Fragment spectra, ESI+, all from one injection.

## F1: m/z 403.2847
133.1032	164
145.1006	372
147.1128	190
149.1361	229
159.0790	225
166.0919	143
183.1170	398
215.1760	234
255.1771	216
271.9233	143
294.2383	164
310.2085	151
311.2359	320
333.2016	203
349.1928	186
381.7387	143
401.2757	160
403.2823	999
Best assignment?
Ion formula probably C25H39O4+. Some main peaks are unassigned, so the spectrum may be mixed. tR 6.1 min.

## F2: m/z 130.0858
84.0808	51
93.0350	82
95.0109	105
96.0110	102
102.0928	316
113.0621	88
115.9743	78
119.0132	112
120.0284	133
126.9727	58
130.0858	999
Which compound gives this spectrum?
Ion formula probably C6H12NO2+. This scan alone may not settle the call. tR 6.2 min.

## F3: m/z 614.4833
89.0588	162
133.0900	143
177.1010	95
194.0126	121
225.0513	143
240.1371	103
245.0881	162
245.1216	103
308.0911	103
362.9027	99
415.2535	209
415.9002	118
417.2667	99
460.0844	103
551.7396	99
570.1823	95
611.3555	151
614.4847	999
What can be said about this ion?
Ion formula probably C31H68NO10+. tR 6.2 min.

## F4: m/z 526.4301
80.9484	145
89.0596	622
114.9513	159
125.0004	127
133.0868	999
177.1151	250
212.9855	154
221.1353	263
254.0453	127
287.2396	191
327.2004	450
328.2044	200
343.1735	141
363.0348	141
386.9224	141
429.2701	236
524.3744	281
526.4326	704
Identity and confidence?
Ion formula probably C27H60NO8+. The call may need more than this one scan. tR 6.2 min.

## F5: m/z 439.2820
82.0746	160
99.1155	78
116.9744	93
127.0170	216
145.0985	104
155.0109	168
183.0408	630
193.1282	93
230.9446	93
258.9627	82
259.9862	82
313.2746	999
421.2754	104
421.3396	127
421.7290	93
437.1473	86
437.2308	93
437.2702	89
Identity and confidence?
Likely formula C21H43O7P ([M+H]+, ion C21H44O7P+). Likely class: Glycerophospholipids. (p = 0.74). tR 6.2 min.
Ranked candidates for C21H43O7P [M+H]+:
- CCCCCCCCCCCCCCCC(=O)OCC(O)COP(=O)(O)OCC 0.39
- CCCCCCCCCCCCCCCC(=O)OCC(O)COP(=O)(OC)OC 0.20
- none of these 0.41
Assigned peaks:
- 313.2746: C19H37O3+ loss of C2H7O4P
- 183.0408: C5H12O5P+
- 155.0109: C3H8O5P+

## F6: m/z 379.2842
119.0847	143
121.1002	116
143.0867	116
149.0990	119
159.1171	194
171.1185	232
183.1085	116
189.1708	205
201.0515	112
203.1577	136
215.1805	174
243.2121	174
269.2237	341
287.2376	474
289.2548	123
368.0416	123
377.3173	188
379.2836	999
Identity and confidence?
Ion formula probably C23H39O4+. tR 6.2 min.

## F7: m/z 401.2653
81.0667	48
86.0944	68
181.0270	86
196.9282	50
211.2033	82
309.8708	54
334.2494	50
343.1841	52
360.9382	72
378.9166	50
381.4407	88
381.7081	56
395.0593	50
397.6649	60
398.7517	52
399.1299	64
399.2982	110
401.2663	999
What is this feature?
Ion formula probably C23H38NaO4+. Another ion of the same compound would help confirm this. tR 6.2 min.

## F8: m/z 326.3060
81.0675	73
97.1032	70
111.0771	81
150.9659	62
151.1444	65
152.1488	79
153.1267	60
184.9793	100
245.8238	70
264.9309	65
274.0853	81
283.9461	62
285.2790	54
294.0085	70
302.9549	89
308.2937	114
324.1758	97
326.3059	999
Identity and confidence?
Ion formula probably C20H40NO2+. tR 6.3 min.

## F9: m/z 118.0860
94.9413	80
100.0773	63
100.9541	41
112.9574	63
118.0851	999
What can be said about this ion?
The ion is C5H12NO2+. tR 6.5 min.

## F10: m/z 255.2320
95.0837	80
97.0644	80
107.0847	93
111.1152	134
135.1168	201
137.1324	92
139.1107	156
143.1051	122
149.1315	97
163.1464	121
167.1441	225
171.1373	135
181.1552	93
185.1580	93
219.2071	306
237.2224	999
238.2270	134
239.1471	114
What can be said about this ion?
The ion is C16H31O2+. tR 6.7 min.

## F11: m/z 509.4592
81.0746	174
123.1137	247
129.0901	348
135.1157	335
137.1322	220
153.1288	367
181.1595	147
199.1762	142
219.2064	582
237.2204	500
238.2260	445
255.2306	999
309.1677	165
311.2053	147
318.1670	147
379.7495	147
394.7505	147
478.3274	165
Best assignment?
The ion at 255.2306 would be the monomer if this is a proton-bound dimer. By mass alone: 137.1322 C10H17+. No formula scored well. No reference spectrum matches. tR 6.8 min.

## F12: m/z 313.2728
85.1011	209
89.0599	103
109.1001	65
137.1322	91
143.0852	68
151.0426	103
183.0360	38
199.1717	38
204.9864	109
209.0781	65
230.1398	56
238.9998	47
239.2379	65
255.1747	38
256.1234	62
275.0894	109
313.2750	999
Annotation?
Ion formula probably C19H37O3+. Another ion of the same compound would help confirm this. tR 6.9 min.

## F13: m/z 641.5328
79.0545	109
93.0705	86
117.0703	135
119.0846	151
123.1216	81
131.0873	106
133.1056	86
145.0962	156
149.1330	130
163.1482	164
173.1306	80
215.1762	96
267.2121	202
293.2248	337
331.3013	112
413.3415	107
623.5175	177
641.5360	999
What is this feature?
By mass alone: 163.1482 C12H19+, 149.1330 C11H17+, 145.0962 C6H13N2O2+, 119.0846 C9H11+, 117.0703 C9H9+, 79.0545 C6H7+. No formula scored well. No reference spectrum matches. tR 6.9 min.

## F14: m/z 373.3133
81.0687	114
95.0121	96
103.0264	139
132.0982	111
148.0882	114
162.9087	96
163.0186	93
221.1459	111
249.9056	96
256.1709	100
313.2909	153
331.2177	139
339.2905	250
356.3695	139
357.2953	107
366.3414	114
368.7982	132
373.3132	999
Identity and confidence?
Mass differences fit C2H4O2 to 313.2909. By mass alone: 95.0121 C5H3O2+. No formula scored well. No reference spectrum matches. tR 7.0 min.

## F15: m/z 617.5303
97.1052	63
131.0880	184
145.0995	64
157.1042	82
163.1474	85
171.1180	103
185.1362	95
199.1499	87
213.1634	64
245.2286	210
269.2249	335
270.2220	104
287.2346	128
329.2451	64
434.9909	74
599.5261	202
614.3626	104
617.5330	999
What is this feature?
By mass alone: 163.1474 C12H19+. No formula scored well. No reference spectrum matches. tR 7.1 min.

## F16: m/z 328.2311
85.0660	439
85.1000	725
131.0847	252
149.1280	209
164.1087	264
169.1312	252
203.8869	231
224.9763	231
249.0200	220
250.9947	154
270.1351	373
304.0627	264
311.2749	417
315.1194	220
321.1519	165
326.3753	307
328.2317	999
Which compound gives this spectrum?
By mass alone: 149.1280 C6H17N2O2+. No formula scored well. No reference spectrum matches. tR 7.1 min.

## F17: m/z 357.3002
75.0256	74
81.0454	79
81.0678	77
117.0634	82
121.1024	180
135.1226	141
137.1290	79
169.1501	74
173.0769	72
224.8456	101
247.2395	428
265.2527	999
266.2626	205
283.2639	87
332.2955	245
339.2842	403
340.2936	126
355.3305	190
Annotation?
The ion is C21H41O4+. Some main peaks are unassigned, so the spectrum may be mixed. tR 7.2 min.

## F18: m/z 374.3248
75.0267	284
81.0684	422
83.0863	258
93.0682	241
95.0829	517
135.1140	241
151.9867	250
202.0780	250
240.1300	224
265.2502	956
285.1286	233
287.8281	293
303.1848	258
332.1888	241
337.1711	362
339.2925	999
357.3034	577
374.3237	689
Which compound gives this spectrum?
Ion formula probably C21H44NO4+. This scan alone may not settle the call. tR 7.2 min.

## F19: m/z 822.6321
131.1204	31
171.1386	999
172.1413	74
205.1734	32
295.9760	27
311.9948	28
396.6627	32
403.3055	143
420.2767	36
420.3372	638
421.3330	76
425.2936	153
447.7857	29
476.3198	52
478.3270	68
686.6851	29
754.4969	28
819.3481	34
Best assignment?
Tentatively Triethylene glycol bis(2-ethylhexanoate), CCCCC(CC)C(=O)OCCOCCOCCOC(=O)C(CC)CCCC or a related isomer (C22H42O6, [2M+NH4]+). Another ion of the same compound would help confirm this. (p = 0.56). tR 7.4 min.
Assigned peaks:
- 476.3198: C24H46NO8+
- 425.2936: C27H39NO3+•
- 420.3372: C30H44O+•
- 403.3055: C22H43O6+
- 171.1386: C10H19O2+

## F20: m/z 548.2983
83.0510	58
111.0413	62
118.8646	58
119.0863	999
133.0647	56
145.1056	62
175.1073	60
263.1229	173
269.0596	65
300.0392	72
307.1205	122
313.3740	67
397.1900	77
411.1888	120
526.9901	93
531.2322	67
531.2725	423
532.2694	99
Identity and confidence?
Mass differences fit NH3 to 531.2725. No formula scored well. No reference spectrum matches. tR 7.5 min.

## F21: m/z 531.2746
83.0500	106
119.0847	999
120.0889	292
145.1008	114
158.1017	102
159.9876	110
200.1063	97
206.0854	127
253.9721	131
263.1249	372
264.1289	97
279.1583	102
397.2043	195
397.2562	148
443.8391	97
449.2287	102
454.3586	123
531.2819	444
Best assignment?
By mass alone: 145.1008 C11H13+, 119.0847 C9H11+. No formula scored well. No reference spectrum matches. tR 7.5 min.

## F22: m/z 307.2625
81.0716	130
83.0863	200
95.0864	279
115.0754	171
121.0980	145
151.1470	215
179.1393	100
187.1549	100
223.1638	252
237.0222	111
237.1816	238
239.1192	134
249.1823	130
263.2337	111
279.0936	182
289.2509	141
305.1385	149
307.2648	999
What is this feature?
Mass differences fit H2O to 289.2509. By mass alone: 115.0754 C6H11O2+. No formula scored well. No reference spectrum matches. tR 7.6 min.

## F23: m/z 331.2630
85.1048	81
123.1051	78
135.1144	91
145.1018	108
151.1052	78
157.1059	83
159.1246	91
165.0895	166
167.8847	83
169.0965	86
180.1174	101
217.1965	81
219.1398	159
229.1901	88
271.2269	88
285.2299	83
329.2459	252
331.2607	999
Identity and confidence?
Ion formula probably C22H35O2+. tR 7.6 min.

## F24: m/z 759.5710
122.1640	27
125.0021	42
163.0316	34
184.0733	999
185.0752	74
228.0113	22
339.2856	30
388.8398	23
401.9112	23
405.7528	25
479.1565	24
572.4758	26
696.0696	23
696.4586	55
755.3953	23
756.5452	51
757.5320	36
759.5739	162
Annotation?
Likely the lipid PC 34:2 (C42H80NO8P, [M+H]+). What was isolated is the M+1 isotope of that ion. (p = 0.90). tR 7.7 min.

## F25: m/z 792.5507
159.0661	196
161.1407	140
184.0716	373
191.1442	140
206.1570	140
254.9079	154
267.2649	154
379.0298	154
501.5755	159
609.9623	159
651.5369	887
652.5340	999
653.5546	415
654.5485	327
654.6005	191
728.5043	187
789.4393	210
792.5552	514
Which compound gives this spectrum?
The ion is C45H79NO8P+. This scan alone may not settle the call. tR 7.7 min.

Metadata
Instrument: maXis
Sample: run type: pooled QC
Dataset: CalTech murine model autism study
Tags: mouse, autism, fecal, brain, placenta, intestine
